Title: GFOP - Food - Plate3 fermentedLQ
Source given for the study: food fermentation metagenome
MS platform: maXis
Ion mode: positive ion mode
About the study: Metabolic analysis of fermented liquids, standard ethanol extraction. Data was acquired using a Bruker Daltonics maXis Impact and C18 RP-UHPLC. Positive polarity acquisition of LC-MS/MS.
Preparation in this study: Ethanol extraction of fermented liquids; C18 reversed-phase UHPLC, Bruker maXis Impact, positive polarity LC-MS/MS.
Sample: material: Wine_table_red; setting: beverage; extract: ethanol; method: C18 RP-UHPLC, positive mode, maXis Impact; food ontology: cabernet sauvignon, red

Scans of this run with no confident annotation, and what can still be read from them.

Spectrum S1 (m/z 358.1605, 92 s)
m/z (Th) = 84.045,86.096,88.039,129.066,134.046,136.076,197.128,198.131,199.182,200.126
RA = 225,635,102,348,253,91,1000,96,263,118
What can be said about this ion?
C15H24N3O7+; most likely C15H23N3O7 as [M+H]+. No structure assigned.

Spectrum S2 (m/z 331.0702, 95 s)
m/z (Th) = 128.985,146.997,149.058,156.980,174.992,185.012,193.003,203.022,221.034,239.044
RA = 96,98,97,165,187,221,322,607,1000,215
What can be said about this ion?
Reads as calcium adduct ion (CaC12H19O8+).

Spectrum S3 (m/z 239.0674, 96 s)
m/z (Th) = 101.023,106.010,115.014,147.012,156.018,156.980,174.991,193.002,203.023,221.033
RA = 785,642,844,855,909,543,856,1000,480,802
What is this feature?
Small ions: 101.023 C4H5O3+.

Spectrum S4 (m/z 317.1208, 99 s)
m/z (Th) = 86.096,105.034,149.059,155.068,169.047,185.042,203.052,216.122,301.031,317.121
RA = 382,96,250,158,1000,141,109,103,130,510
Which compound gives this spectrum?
Losses from the precursor: C6H10O5 to 155.068. Small ions: 86.096 C5H12N+. Often a marker: 86.096 (leucine or isoleucine immonium); isomers are possible.

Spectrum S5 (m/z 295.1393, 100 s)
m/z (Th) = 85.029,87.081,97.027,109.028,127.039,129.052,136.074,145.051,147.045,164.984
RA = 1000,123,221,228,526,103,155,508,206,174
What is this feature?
Small ions: 145.051 C7H5N4+, 87.081 C5H11O+, 85.029 C4H5O2+.

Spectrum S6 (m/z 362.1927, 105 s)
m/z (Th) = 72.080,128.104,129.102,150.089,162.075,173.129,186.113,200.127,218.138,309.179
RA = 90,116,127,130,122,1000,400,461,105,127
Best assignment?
Small ions: 129.102 C6H13N2O+, 72.080 C4H10N+.

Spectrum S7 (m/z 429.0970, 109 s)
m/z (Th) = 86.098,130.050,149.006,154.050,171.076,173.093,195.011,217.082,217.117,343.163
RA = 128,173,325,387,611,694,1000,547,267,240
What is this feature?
Small ions: 171.076 C7H11N2O3+, 154.050 C7H8NO3+.

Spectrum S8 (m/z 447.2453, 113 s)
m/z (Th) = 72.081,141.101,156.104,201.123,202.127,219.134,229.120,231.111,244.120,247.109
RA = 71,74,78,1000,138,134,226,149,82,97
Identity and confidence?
C19H35N4O8+; most likely C19H34N4O8 as [M+H]+. No structure assigned.
Candidates for C19H34N4O8 [M+H]+, with the chance of each: 0.14 Asp-Leu-Leu-Ser, CC(C)CC(NC(=O)C(N)CC(=O)O)C(=O)NC(CC(C)C)C(=O)NC(CO)C(=O)O | 0.86 something else

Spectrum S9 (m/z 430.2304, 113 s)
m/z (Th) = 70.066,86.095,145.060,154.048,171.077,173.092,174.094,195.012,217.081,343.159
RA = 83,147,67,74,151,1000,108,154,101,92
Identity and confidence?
Small ions: 173.092 C7H13N2O3+.

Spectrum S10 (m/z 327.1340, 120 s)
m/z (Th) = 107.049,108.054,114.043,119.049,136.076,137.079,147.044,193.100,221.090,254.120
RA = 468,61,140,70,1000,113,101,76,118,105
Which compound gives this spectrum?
[M+H]+ of C18H18N2O4; probably O=C1NC(Cc2ccc(O)cc2)C(=O)NC1Cc1ccc(O)cc1 or a near isomer. Likely class: Carboxylic acids and derivatives.
Candidates for C18H18N2O4 [M+H]+, with the chance of each: 0.77 O=C1NC(Cc2ccc(O)cc2)C(=O)NC1Cc1ccc(O)cc1 | 0.23 something else

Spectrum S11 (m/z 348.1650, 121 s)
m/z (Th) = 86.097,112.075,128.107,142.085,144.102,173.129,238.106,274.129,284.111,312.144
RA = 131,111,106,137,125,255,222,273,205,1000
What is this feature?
Formula candidates: C15H26NO8+ 0.76. Losses from the precursor: 2 H2O to 312.144. Small ions: 144.102 C7H14NO2+.

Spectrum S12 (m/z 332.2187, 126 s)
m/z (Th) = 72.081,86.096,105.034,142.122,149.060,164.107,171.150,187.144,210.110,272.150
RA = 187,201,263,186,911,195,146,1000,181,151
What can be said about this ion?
Small ions: 142.122 C8H16NO+, 86.096 C5H12N+, 72.081 C4H10N+. Often a marker: 86.096 (leucine or isoleucine immonium); isomers are possible.

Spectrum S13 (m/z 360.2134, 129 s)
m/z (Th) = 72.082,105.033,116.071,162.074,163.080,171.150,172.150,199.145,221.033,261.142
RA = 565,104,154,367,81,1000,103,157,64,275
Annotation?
Best ion formula, uncertain: C16H30N3O6+. This spectrum alone may not be enough to confirm it.

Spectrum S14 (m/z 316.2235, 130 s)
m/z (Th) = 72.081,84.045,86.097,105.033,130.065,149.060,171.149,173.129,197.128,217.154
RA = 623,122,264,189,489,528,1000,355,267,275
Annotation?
Formula candidates: C15H30N3O4+ 0.13. Small ions: 171.149 C9H19N2O+, 105.033 C7H5O+, 84.045 C4H6NO+, 72.081 C4H10N+. Often a marker: 105.033 (benzoyl); isomers are possible.

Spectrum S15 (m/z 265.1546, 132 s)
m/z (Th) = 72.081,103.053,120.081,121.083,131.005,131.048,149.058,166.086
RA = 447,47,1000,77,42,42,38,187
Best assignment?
C14H21N2O3+; most likely C14H20N2O3 as [M+H]+. No structure assigned.
Candidates for C14H20N2O3 [M+H]+, with the chance of each: 0.10 Valylphenylalanine, CC(C)C(N)C(=O)NC(Cc1ccccc1)C(=O)O | 0.90 something else

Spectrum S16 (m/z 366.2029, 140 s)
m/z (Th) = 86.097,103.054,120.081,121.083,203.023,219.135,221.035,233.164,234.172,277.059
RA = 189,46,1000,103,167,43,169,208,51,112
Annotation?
Small ions: 120.081 C8H10N+, 86.097 C5H12N+. Often a marker: 120.081 (phenylalanine immonium), 86.097 (leucine or isoleucine immonium); isomers are possible.

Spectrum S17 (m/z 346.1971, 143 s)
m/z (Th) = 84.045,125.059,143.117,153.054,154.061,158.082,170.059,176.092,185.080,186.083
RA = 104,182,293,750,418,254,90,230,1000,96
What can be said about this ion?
Losses from the precursor: C8H13NO5 to 143.117. Small ions: 154.061 C6H8N3O2+, 143.117 C7H15N2O+, 125.059 C7H9O2+, 84.045 C4H6NO+.

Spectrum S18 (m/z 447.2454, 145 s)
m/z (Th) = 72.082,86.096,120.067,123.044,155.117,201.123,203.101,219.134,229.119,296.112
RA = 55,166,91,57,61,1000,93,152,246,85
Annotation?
Tentatively Asp-Leu-Leu-Ser, CC(C)CC(NC(=O)C(N)CC(=O)O)C(=O)NC(CC(C)C)C(=O)NC(CO)C(=O)O or a related isomer (C19H34N4O8, [M+H]+).

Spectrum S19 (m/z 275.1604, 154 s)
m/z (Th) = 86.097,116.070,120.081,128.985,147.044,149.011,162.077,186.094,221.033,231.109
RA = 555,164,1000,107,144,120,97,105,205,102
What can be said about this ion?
C12H23N2O5+; most likely C12H22N2O5 as [M+H]+. No structure assigned. Likely class: Carboxylic acids and derivatives.

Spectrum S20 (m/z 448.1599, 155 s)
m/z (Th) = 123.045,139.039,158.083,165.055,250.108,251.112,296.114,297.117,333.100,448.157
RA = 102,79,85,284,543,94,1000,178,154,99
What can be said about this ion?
Best ion formula, uncertain: C22H26NO9+.

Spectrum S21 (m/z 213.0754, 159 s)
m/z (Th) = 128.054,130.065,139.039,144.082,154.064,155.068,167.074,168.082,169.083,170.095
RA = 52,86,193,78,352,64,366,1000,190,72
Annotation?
Small ions: 139.039 C7H7O3+, 130.065 C9H8N+.

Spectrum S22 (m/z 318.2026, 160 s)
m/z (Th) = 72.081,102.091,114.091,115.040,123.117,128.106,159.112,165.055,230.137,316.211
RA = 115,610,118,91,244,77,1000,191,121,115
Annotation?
Best ion formula, uncertain: C14H28N3O5+. This spectrum alone may not be enough to confirm it.

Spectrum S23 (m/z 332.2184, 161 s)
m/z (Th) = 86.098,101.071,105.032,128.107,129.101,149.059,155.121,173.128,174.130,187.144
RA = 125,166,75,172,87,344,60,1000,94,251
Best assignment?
Main product ions: 187.144 C9H19N2O2+, 173.128 C8H17N2O2+, 149.059 C9H9O2+. C15H30N3O5+; most likely C15H29N3O5 as [M+H]+. No structure assigned.
Candidates for C15H29N3O5 [M+H]+, with the chance of each: 0.19 Thr-Val-Ile, CCC(C)C(NC(=O)C(NC(=O)C(N)C(C)O)C(C)C)C(=O)O | 0.17 Thr-Val-Leu, CC(C)CC(NC(=O)C(NC(=O)C(N)C(C)O)C(C)C)C(=O)O | 0.64 something else

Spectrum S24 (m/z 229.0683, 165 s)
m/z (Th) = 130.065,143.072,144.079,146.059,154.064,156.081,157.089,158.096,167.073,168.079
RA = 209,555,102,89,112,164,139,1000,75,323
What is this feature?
Unknown.

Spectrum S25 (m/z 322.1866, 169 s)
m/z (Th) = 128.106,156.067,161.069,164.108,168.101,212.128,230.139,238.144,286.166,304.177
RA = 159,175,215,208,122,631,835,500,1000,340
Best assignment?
Fragments: 238.144 C13H20NO3+, 230.139 C11H20NO4+, 212.128 C11H18NO3+. C14H28NO7+; most likely C14H27NO7 as [M+H]+. No structure assigned.
Candidates for C14H27NO7 [M+H]+, with the chance of each: 0.10 CCOC(=O)C(CC(C)C)NCC(=O)C(O)C(O)C(O)CO (in silico) | 0.90 something else

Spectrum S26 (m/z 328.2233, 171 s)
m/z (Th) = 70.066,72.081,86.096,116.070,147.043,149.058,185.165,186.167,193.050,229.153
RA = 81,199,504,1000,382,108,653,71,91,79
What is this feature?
Main product ions: 185.165 C10H21N2O+, 116.070 C5H10NO2+. Tentatively Ile-Val-Pro, CCC(C)C(N)C(=O)NC(C(=O)N1CCCC1C(=O)O)C(C)C or a related isomer (C16H29N3O4, [M+H]+). Likely class: Carboxylic acids and derivatives.

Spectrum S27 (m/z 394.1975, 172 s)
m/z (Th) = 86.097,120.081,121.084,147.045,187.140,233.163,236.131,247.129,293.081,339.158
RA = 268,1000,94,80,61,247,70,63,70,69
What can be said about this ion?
Fragment formulas: 247.129 C10H19N2O5+, 120.081 C8H10N+. C19H28N3O6+; most likely C19H27N3O6 as [M+H]+. No structure assigned.
Candidates for C19H27N3O6 [M+H]+, with the chance of each: 0.18 Leu-Phe-Asp, CC(C)CC(N)C(=O)NC(Cc1ccccc1)C(=O)NC(CC(=O)O)C(=O)O | 0.05 Ile-Phe-Asp, CCC(C)C(N)C(=O)NC(Cc1ccccc1)C(=O)NC(CC(=O)O)C(=O)O | 0.77 something else

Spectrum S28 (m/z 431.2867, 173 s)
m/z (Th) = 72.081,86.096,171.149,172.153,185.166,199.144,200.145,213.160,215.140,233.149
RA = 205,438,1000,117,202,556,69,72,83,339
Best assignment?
C20H39N4O6+; most likely C20H38N4O6 as [M+H]+. No structure assigned.
Candidates for C20H38N4O6 [M+H]+, with the chance of each: 0.08 CC(C)CC(NC(=O)C(NC(=O)C(N)C(C)C)C(C)C)C(=O)NC(C(=O)O)C(C)O (in silico) | 0.05 CCC(C)C(NC(=O)C(NC(=O)C(N)C(C)C)C(C)C)C(=O)NC(C(=O)O)C(C)O (in silico) | 0.87 something else

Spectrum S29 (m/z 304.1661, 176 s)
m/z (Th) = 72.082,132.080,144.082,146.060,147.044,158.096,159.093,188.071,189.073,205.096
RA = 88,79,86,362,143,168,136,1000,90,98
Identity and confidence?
Peaks explained: 205.096 C11H13N2O2+, 188.071 C11H10NO2+, 158.096 C11H12N+, 147.044 C9H7O2+, 146.060 C9H8NO+, 72.082 C4H10N+. Tentatively Val-trp, CC(C)C(N)C(=O)NC(Cc1c[nH]c2ccccc12)C(=O)O or a related isomer (C16H21N3O3, [M+H]+).
Candidates for C16H21N3O3 [M+H]+, with the chance of each: 0.60 Val-trp, CC(C)C(N)C(=O)NC(Cc1c[nH]c2ccccc12)C(=O)O | 0.07 2-(2-aminopentanoylamino)-3-(1H-indol-3-yl)propanoic acid, CCCC(N)C(=O)NC(Cc1c[nH]c2ccccc12)C(=O)O | 0.04 tryptophylvaline, CC(C)C(NC(=O)C(N)Cc1c[nH]c2ccccc12)C(=O)O | 0.29 something else

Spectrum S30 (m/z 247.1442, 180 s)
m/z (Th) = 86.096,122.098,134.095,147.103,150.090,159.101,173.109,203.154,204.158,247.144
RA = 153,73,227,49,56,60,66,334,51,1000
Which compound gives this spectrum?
Best ion formula, uncertain: C14H19N2O2+.

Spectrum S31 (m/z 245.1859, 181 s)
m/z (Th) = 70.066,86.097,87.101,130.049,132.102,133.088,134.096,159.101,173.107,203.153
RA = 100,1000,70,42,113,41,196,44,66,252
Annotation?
C12H25N2O3+; most likely C12H24N2O3 as [M+H]+. No structure assigned. Likely class: Carboxylic acids and derivatives.
Candidates for C12H24N2O3 [M+H]+, with the chance of each: 0.13 Leucylleucine, CC(C)CC(N)C(=O)NC(CC(C)C)C(=O)O | 0.07 H-Leu-Ile-OH, CCC(C)C(NC(=O)C(N)CC(C)C)C(=O)O | 0.80 something else

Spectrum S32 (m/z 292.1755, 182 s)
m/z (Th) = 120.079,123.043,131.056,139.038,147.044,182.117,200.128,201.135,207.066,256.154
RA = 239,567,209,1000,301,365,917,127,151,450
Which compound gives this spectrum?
C13H26NO6+; most likely C13H25NO6 as [M+H]+. No structure assigned.

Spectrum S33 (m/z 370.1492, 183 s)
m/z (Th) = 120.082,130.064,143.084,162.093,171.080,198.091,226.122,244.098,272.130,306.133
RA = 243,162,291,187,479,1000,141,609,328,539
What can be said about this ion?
Losses from the precursor: CH2O2 + H2O to 306.133.

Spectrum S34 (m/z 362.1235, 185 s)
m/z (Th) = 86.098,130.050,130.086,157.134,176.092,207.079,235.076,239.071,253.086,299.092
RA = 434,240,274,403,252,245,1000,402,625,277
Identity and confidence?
Best ion formula, uncertain: C18H20NO7+.
